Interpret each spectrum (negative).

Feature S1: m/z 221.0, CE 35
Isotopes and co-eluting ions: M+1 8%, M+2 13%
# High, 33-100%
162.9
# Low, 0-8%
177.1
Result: Composition C8H5Cl2O3-; not identified further. What was isolated is the M+2 isotope of that ion. Elutes at 30.2 min.

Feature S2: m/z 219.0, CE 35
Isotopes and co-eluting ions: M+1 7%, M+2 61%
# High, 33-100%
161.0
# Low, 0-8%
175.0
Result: Composition C8H5Cl2O3-; not identified further. A better scan would help confirm this. Elutes at 30.3 min.

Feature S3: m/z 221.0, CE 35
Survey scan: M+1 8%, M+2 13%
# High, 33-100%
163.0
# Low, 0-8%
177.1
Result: Composition C8H5Cl2O3-; not identified further. What was isolated is the M+2 isotope of that ion. Elutes at 30.3 min.

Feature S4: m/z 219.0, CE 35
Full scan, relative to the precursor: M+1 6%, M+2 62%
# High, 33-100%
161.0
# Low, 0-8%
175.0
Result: [M-H]- of C8H6Cl2O3; best candidate, uncertain: 2,4-Dichlorophenoxyacetic acid, O=C(O)COc1ccc(Cl)cc1Cl. Elutes at 30.3 min.

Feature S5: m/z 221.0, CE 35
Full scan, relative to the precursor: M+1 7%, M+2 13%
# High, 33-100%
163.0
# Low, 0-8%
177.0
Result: Composition C8H5Cl2O3-; not identified further. What was isolated is the M+2 isotope of that ion. Elutes at 30.3 min.

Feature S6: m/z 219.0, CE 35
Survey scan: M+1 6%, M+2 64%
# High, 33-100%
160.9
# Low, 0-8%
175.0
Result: Composition C8H5Cl2O3-; not identified further. A better scan would help confirm this. Elutes at 30.3 min.

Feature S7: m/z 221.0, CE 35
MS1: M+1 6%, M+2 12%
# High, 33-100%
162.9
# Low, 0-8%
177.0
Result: Composition C8H5Cl2O3-; not identified further. What was isolated is the M+2 isotope of that ion. Elutes at 30.3 min.

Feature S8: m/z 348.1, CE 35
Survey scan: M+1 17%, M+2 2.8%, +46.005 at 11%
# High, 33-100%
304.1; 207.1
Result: [M-H]- of C16H19N3O4S; a weak lead is Ampicillin, CC1(C)SC2C(NC(=O)C(N)c3ccccc3)C(=O)N2C1C(=O)O or something close to it. A better scan would help confirm this. Confidence 0.68. Elutes at 30.3 min.
Chance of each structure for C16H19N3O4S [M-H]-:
- Ampicillin, CC1(C)SC2C(NC(=O)C(N)c3ccccc3)C(=O)N2C1C(=O)O: 0.68
- Penicillin T, CC1(C)SC2C(NC(=O)Cc3ccc(N)cc3)C(=O)N2C1C(=O)O: 0.03
- none of these: 0.29

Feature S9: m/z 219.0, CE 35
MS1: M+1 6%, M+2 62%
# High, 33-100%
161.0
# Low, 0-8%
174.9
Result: Composition C8H5Cl2O3-; not identified further. Elutes at 30.3 min.

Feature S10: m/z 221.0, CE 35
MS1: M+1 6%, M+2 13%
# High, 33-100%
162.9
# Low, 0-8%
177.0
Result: Composition C8H5Cl2O3-; not identified further. What was isolated is the M+2 isotope of that ion. Elutes at 30.4 min.

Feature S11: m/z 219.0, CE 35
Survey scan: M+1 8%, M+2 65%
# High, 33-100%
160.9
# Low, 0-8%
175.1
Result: Best ion formula, uncertain: C8H5Cl2O3-. Elutes at 30.4 min.

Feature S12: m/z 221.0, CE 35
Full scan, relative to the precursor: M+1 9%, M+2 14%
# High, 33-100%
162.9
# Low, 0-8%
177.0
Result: Best ion formula, uncertain: C8H5Cl2O3-. What was isolated is the M+2 isotope of that ion. Elutes at 30.4 min.

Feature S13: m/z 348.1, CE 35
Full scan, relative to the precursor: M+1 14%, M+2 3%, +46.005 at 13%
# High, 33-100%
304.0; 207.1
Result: [M-H]- of C16H19N3O4S; a weak lead is Ampicillin, CC1(C)SC2C(NC(=O)C(N)c3ccccc3)C(=O)N2C1C(=O)O or something close to it. A better scan would help confirm this. Confidence 0.68. Elutes at 30.4 min.
Chance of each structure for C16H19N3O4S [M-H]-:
- Ampicillin, CC1(C)SC2C(NC(=O)C(N)c3ccccc3)C(=O)N2C1C(=O)O: 0.68
- Penicillin T, CC1(C)SC2C(NC(=O)Cc3ccc(N)cc3)C(=O)N2C1C(=O)O: 0.03
- none of these: 0.29

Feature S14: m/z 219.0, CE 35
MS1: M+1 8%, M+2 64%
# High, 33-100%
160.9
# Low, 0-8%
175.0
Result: Composition C8H5Cl2O3-; not identified further. A better scan would help confirm this. Elutes at 30.4 min.

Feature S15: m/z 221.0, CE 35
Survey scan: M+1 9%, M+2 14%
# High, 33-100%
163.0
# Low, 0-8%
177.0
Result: Best ion formula, uncertain: C8H5Cl2O3-. What was isolated is the M+2 isotope of that ion. Elutes at 30.4 min.

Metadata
Listed for the study as a whole: Jatropha curcas, blank sample
Acquired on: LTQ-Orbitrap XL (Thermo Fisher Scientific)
Sample metadata: dev stage: stage 4; tissue: fruit; isolate: KDRI2022_SE15_JC0004; organism: Jatropha curcas
Title: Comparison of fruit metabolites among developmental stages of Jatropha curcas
